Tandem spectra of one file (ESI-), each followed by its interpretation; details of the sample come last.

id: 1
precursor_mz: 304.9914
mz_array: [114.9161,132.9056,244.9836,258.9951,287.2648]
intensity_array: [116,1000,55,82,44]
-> Likely inorganic or metal-containing ion. Confidence 0.65. Retention time: 1083 s. Energy setting: 35.

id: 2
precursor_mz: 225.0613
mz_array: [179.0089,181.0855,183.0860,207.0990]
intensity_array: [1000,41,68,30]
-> The ion is C7H13O8-. This scan alone may not settle the call. Some main peaks are unassigned, so the spectrum may be mixed. Retention time: 1086 s. Energy setting: 35.

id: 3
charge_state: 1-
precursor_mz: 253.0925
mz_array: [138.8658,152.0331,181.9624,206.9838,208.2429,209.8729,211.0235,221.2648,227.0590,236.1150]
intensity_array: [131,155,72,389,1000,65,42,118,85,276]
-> Ion formula probably C9H17O8-. Some main peaks are unassigned, so the spectrum may be mixed. Retention time: 1090 s. Energy setting: 35.

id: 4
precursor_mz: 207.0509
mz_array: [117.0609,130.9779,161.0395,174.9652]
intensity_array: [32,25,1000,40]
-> Ion formula probably C7H11O7-. Another ion of the same compound would help confirm this. Some main peaks are unassigned, so the spectrum may be mixed. Retention time: 1091 s. Energy setting: 35.

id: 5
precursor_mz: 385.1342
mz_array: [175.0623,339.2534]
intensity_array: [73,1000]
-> Ion formula probably C14H25O12-. This scan alone may not settle the call. Some main peaks are unassigned, so the spectrum may be mixed. Retention time: 1093 s. Energy setting: 35.

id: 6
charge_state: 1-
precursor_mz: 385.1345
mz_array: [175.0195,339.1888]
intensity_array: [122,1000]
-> Ion formula probably C14H25O12-. This scan alone may not settle the call. Some main peaks are unassigned, so the spectrum may be mixed. Retention time: 1096 s. Energy setting: 35.

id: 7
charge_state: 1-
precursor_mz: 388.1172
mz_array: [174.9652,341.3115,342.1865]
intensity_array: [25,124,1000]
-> Ion formula probably C13H23O13-. The selected precursor is its M+1 isotope peak. Retention time: 1098 s. Energy setting: 35.

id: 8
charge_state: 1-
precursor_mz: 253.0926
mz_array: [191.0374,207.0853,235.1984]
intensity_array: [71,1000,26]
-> Ion formula probably C9H17O8-. Retention time: 1100 s. Energy setting: 35.

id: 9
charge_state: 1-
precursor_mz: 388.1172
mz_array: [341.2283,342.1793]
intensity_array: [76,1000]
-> Ion formula probably C13H23O13-. The selected precursor is its M+1 isotope peak. Retention time: 1101 s. Energy setting: 35.

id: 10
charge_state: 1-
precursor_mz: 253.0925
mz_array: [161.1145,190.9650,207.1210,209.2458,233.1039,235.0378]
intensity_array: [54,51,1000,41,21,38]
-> Ion formula probably C9H17O8-. Some main peaks are unassigned, so the spectrum may be mixed. Retention time: 1102 s. Energy setting: 35.

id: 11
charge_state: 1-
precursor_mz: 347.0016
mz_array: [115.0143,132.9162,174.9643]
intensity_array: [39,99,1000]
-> Likely inorganic or metal-containing ion. Confidence 0.65. Retention time: 1103 s. Energy setting: 35.

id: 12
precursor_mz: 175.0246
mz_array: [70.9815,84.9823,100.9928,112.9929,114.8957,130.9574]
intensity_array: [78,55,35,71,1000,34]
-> The ion is C6H7O6-. This scan alone may not settle the call. Some main peaks are unassigned, so the spectrum may be mixed. The spectrum may be mixed. Retention time: 1108 s. Energy setting: 35.

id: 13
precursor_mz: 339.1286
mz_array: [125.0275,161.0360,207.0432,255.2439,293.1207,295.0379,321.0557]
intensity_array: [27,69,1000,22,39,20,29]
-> Ion formula probably C13H23O10-. This scan alone may not settle the call. Some main peaks are unassigned, so the spectrum may be mixed. Retention time: 1109 s. Energy setting: 35.

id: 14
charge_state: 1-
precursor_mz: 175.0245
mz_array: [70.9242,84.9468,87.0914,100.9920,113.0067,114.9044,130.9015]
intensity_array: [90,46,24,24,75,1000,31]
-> Ion formula probably C6H7O6-. Some main peaks are unassigned, so the spectrum may be mixed. Retention time: 1111 s. Energy setting: 35.

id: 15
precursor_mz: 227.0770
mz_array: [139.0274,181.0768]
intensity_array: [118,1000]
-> Ion formula probably C7H15O8-. Some main peaks are unassigned, so the spectrum may be mixed. Retention time: 1111 s. Energy setting: 35.

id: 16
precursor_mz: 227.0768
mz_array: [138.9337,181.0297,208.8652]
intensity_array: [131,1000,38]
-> Ion formula probably C7H15O8-. This scan alone may not settle the call. Some main peaks are unassigned, so the spectrum may be mixed. Retention time: 1112 s. Energy setting: 35.

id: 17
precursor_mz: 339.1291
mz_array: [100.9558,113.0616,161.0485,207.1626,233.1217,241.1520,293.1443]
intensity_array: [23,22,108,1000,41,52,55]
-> The ion is C13H23O10-. This scan alone may not settle the call. Some main peaks are unassigned, so the spectrum may be mixed. Retention time: 1113 s. Energy setting: 35.

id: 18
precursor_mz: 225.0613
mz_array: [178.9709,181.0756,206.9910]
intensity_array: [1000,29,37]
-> Ion formula probably C7H13O8-. Another ion of the same compound would help confirm this. Some main peaks are unassigned, so the spectrum may be mixed. Retention time: 1118 s. Energy setting: 35.

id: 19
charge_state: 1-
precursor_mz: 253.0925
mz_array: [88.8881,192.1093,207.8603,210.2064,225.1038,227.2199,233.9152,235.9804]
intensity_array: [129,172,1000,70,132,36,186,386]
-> The ion is C9H17O8-. This scan alone may not settle the call. Some main peaks are unassigned, so the spectrum may be mixed. Retention time: 1124 s. Energy setting: 35.

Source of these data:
Listed for the study as a whole: Petroselinum crispum, blank sample
MS platform: LTQ-FT (Thermo Fisher Scientific)
Run details: cultivar: Paramount; tissue: shoot; treatment: cultivation shelf grown, 15N labeled; organism: Petroselinum crispum
Study: LC-MS analysis of parsley
